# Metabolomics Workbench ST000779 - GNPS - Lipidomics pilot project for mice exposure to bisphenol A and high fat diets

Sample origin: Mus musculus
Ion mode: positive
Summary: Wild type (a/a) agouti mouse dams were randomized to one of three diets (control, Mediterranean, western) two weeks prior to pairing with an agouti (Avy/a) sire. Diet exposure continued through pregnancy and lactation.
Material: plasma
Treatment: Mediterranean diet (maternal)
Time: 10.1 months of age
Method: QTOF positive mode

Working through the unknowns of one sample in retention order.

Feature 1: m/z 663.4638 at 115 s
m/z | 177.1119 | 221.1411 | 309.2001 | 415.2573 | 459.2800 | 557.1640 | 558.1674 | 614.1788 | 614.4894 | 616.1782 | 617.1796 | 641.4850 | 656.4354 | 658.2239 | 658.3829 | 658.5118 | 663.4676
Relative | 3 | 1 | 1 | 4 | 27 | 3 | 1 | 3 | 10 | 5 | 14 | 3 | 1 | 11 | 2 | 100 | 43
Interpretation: Tentative composition C33H68NaO11+. This ion alone may not settle the call. Much of the strong signal is not assigned to this ion.

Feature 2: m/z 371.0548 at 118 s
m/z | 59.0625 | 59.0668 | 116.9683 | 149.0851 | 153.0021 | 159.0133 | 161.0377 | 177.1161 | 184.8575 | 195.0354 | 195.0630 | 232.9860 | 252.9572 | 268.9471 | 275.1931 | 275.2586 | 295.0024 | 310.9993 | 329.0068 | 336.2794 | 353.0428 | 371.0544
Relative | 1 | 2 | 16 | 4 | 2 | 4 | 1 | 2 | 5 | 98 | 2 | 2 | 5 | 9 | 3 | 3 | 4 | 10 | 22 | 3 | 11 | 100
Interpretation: Reads as metal adduct ion.

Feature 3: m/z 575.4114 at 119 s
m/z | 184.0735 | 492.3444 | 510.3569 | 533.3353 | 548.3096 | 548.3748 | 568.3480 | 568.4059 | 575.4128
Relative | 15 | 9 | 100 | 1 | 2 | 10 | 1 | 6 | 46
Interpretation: Ion C29H60NaO9+, likely [M+Na]+ of C29H60O9; structure open. This ion alone may not settle the call.
Peak assignments: 184.0735 = C9H12O4+•; 575.4128 = precursor

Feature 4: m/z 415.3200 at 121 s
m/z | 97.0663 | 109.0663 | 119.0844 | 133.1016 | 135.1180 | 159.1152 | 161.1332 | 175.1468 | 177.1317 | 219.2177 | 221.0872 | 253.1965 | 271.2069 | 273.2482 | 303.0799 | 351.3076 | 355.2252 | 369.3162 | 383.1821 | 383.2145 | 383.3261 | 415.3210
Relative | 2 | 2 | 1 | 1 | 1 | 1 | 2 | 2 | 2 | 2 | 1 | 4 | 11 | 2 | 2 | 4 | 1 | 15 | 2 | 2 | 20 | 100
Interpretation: Composition C27H43O3+; not identified further.
Structure candidates for C27H42O3 [M+H]+, most likely first: diosgenin, CC1CCC2(OC1)OC1CC3C4CC=C5CC(O)CCC5(C)C4CCC3(C)C1C2C (0.07); Pseudodiosgenin, CC1=C(CCC(C)CO)OC2CC3C4CC=C5CC(O)CCC5(C)C4CCC3(C)C12 (0.07); CC1COC(C2OC3CC4C5CC=C6CC(O)CCC6(C)C5CCC4(C)C3C2C)C1 (0.05); none of these (0.81)
Peak assignments: 133.1016 = C10H13+; 135.1180 = C10H15+; 161.1332 = C12H17+; 253.1965 = C19H25+ (loss of C8H18O3); 271.2069 = C19H27O+ (loss of C8H16O2); 351.3076 = C26H39+ (loss of CH2O2 + H2O); 369.3162 = C26H41O+ (loss of CH2O2); 415.3210 = precursor

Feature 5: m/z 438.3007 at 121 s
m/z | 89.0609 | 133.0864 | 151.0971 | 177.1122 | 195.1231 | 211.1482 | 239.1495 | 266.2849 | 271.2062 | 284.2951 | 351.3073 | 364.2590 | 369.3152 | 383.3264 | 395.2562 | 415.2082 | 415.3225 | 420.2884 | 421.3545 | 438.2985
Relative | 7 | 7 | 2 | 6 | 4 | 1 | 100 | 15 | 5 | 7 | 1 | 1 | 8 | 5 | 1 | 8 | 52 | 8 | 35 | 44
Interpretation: Tentative composition C21H45NO6P+.

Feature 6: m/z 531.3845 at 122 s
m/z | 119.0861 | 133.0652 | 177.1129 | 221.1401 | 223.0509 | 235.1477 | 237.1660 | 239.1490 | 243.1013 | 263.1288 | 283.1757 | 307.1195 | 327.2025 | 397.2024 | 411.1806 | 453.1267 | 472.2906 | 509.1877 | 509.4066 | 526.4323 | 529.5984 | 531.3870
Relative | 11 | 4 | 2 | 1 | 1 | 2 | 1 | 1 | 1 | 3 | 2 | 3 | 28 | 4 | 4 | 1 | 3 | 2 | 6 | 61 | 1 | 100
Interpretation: Composition C27H56NaO8+; not identified further. This ion alone may not settle the call.

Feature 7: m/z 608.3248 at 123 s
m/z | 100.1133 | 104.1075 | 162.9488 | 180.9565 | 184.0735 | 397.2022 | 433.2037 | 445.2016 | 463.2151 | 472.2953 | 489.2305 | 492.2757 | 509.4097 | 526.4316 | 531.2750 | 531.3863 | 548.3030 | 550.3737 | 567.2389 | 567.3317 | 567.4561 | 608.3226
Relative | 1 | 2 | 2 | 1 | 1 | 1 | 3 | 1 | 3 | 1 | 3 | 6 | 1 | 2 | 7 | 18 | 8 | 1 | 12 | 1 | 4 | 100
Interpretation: Neutral losses: C2H4O2 to 548.3030. Low-mass fragments fit 104.1075 C5H14NO+.

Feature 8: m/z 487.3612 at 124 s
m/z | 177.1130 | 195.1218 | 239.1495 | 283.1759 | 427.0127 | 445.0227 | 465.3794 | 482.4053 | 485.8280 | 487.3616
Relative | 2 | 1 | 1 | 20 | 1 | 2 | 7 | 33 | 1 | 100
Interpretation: Tentative composition C25H52NaO7+.

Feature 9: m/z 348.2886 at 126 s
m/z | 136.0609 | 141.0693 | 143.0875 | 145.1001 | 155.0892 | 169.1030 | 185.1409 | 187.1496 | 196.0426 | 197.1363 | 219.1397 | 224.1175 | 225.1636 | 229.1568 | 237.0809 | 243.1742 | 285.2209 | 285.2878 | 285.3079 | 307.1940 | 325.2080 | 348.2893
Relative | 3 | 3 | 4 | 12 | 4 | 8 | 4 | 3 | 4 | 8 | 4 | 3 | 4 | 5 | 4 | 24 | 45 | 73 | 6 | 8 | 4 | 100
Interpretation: Tentative composition C22H38NO2+. A better scan would help confirm this.

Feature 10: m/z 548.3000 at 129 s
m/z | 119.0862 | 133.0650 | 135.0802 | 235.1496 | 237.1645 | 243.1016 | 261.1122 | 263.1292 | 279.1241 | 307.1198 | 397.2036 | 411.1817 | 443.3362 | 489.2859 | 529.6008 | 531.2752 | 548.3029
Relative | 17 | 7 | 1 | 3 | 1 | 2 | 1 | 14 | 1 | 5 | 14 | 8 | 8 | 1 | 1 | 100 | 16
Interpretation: Ion C33H42NO6+, likely [M+NH4]+ of C33H38O6; structure open.
Peak assignments: 119.0862 = C9H11+; 133.0650 = C9H9O+; 263.1292 = C15H19O4+; 307.1198 = C16H19O6+; 397.2036 = C24H29O5+ (loss of C9H13NO); 411.1817 = C24H27O6+ (loss of C9H15N); 531.2752 = C33H39O6+ (loss of NH3); 548.3029 = precursor

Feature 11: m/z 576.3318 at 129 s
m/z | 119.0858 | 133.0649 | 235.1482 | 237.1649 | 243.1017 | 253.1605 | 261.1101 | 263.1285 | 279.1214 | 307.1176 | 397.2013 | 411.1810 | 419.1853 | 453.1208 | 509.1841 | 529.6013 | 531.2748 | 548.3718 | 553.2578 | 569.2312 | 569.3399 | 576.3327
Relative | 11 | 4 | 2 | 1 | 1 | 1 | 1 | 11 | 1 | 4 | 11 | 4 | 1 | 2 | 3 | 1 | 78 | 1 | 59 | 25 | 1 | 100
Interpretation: Neutral losses: C2H7N to 531.2748. Low-mass fragments fit 119.0858 C9H11+.

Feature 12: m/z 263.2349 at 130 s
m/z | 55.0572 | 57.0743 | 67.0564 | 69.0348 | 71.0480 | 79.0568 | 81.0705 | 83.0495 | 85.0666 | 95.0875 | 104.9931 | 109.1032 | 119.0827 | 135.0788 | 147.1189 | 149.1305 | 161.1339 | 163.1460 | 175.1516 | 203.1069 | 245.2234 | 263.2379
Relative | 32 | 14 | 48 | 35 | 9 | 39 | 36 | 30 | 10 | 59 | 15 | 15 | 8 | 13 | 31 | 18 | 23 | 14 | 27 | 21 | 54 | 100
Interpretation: Unassigned.

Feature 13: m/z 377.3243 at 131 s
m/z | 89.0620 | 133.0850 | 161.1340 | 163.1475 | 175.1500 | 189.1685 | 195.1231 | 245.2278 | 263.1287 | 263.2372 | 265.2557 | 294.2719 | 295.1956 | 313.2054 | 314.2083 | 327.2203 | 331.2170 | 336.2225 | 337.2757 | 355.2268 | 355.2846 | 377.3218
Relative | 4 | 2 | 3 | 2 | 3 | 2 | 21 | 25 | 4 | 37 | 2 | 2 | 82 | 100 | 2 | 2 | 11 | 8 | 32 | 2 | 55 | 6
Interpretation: Tentative composition C21H45O5+. This ion alone may not settle the call. Much of the strong signal is not assigned to this ion.

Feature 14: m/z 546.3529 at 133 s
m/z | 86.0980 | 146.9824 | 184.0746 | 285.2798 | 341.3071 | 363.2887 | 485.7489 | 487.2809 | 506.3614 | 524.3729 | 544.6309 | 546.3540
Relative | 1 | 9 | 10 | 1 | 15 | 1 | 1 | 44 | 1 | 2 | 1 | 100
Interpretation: Probably LPC 18:0 or its isomer PC O-18:0, C26H54NO7P, as [M+Na]+.
Peak assignments: 146.9824 = C2H5NaO4P+; 341.3071 = C21H41O3+; 487.2809 = C23H45NaO7P+ (loss of C3H9N); 546.3540 = precursor

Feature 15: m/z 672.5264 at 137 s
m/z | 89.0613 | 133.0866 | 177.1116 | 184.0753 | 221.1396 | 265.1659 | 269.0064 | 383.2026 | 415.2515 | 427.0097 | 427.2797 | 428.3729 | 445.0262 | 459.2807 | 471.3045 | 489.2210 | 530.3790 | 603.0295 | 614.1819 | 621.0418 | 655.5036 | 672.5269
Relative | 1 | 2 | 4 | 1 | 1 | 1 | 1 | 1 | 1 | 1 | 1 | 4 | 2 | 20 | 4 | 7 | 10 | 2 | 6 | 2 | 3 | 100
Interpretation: Tentative composition C34H74NO11+. The call may need more than this one scan.
Peak assignments: 133.0866 = C6H13O3+; 177.1116 = C8H17O4+; 221.1396 = C10H21O5+; 459.2807 = C20H43O11+; 655.5036 = C34H71O11+ (loss of NH3); 672.5269 = precursor

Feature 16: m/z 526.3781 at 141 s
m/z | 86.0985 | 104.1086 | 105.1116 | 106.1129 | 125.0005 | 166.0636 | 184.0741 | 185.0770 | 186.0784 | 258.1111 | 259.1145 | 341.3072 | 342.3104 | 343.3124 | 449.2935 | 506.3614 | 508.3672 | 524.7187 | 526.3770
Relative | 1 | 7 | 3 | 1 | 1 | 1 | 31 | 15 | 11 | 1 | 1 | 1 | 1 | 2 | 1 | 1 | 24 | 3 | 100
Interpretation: Tentative composition C26H55NO7P+. The selected precursor is its M+2 isotope peak.

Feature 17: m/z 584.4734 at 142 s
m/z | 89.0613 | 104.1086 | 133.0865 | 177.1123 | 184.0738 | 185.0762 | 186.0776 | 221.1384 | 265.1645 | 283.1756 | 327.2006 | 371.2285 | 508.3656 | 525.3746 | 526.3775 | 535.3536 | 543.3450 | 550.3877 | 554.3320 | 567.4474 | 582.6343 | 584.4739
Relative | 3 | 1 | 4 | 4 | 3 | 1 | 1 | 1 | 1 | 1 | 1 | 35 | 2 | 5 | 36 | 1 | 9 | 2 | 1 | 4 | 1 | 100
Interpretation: Composition C30H66NO9+; not identified further.

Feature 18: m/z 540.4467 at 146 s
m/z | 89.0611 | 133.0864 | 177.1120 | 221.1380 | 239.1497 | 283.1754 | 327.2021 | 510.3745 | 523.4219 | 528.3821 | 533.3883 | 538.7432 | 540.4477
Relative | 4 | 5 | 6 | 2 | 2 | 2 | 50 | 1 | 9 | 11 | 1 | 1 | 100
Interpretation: Ion C28H62NO8+, likely [M+NH4]+ of C28H58O8; structure open.
Structure candidates for C28H58O8 [M+NH4]+, most likely first: CCCCCCCCCCCCCCOCCOCCOCCOCCOCCOCCOCCO (0.26); CCCCCCCCCCCCC(C)OCCOCCOCCOCCOCCOCCOCCO (in silico) (0.06); none of these (0.68)
Peak assignments: 327.2021 = C14H31O8+; 523.4219 = C28H59O8+ (loss of NH3); 540.4477 = precursor

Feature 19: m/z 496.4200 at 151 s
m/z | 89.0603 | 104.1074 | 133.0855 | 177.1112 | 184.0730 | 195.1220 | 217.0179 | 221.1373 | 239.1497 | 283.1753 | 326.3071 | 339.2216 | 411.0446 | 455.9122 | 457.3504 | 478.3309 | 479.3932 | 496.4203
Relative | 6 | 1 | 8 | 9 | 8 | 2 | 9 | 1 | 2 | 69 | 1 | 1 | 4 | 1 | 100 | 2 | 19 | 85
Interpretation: Ion C26H58NO7+, likely [M+NH4]+ of C26H54O7; structure open.

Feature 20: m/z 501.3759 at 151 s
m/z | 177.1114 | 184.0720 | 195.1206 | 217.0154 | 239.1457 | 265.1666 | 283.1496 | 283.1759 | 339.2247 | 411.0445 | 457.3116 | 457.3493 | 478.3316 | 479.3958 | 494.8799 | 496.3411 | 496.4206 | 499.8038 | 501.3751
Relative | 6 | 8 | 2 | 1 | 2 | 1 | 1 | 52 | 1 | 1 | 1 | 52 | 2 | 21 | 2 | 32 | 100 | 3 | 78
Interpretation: Tentative composition C26H54NaO7+.

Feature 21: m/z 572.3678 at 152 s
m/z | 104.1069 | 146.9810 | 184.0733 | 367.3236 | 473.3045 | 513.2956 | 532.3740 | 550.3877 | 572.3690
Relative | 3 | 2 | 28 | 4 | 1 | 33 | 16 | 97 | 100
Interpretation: Composition C28H56NNaO7P+; not identified further.

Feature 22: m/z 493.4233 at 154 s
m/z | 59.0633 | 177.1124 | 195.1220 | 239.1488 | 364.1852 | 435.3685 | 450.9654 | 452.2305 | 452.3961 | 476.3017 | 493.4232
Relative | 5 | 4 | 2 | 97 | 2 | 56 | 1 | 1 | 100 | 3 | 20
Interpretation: Tentative composition C26H57N2O6+. This ion alone may not settle the call.
Peak assignments: 239.1488 = C10H23O6+; 435.3685 = C24H51O6+ (loss of C2H6N2); 493.4232 = precursor
